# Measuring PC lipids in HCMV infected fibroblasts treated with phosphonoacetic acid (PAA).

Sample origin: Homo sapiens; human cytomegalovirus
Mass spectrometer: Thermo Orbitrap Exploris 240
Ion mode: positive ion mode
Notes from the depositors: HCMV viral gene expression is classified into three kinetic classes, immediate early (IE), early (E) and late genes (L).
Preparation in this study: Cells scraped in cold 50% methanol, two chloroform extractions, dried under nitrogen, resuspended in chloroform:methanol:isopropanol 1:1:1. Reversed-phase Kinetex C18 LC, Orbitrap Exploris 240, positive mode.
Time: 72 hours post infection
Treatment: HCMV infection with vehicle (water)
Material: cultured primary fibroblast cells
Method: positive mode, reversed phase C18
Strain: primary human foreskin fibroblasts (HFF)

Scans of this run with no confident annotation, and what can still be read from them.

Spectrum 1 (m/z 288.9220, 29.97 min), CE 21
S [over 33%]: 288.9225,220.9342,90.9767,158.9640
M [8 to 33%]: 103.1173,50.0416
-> Likely inorganic or metal-containing ion. This scan alone may not settle the call. Estimated probability 0.78.

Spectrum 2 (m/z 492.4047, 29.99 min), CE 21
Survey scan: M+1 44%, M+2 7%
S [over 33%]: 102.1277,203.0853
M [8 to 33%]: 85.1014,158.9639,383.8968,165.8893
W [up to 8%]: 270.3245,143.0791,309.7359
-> Tentatively CCCCCCNC(=O)CCC(C)C1CCC2C3C(O)CC4CC(O)CCC4(C)C3CC(O)C12C or a related isomer (C30H53NO4, [M+H]+). Estimated probability 0.70.
Chance of each structure for C30H53NO4 [M+H]+: CCCCCCNC(=O)CCC(C)C1CCC2C3C(O)CC4CC(O)CCC4(C)C3CC(O)C12C 0.24 | CCCCCCNC(=O)CCC(C)C1CCC2C3C(O)C(O)C4CC(O)CCC4(C)C3CCC12C (in silico) 0.07 | none of these 0.69
Fragment ions: 85.1014 C6H13+ | 102.1277 C6H16N+

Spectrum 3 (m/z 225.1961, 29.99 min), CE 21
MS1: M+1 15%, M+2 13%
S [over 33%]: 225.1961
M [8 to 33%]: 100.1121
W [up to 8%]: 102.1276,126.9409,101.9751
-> Ion C13H25N2O+, likely [M+H]+ of C13H24N2O; structure open. Estimated probability 0.71.
Chance of each structure for C13H24N2O [M+H]+: Dicyclohexylurea, O=C(NC1CCCCC1)NC1CCCCC1 0.36 | none of these 0.64
Fragment ions: 100.1121 C6H14N+ | 102.1276 C6H16N+ | 225.1961 C13H25N2O+ (precursor)

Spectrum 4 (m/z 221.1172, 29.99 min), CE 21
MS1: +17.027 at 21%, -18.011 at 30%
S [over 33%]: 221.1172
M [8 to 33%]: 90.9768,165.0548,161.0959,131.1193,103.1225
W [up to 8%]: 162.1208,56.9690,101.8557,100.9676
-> Best ion formula, uncertain: C13H17O3+. This scan alone may not settle the call.

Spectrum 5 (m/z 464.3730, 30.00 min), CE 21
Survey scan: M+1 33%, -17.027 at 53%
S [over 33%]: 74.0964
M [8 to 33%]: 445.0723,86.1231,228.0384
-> Best ion formula, uncertain: C28H50NO4+. This scan alone may not settle the call. Estimated probability 0.82.
Fragment ions: 74.0964 C4H12N+
